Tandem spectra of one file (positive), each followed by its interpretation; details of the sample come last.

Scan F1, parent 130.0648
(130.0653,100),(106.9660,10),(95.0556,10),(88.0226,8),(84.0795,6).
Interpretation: Best ion formula, uncertain: C9H8N+. tR 60 s.

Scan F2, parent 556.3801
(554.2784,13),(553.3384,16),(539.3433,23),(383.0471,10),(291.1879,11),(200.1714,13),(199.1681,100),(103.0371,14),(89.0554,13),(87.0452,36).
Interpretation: No confident formula. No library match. tR 338 s.

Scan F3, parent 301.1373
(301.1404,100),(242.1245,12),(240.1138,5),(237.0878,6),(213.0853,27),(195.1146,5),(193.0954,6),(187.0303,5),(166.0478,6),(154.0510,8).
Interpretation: Best ion formula, uncertain: C13H21N2O6+. This scan alone may not settle the call. tR 37 s.

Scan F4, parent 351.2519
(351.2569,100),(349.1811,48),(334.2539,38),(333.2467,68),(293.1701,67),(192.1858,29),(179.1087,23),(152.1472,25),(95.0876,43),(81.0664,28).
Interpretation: Best ion formula, uncertain: C21H35O4+. tR 342 s.

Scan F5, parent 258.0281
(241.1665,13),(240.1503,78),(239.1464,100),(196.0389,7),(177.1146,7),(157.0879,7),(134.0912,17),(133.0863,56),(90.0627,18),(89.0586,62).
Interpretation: Small ions: 89.0586 C4H9O2+. Often a marker: 89.0586 (polyethylene glycol unit); isomers are possible. No confident formula. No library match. tR 108 s.

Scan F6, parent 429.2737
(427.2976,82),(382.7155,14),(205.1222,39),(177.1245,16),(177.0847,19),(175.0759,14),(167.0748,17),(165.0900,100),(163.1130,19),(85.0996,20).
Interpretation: Best ion formula, uncertain: C25H37N2O4+. tR 562 s.

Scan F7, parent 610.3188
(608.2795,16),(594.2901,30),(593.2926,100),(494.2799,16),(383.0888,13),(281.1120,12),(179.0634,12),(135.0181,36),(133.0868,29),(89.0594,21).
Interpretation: Mass differences fit NH3 to 593.2926. Small ions: 89.0594 C4H9O2+. Often a marker: 89.0594 (polyethylene glycol unit); isomers are possible. No confident formula. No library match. tR 158 s.

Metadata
Sample origin: Homo sapiens
Acquired on: maXis impact HD
Sample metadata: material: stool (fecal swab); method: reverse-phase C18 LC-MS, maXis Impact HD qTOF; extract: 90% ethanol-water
Dataset: American Gut Phase 1 - Metabolomics
Keywords: human, stool, fecal, metabolome
Repository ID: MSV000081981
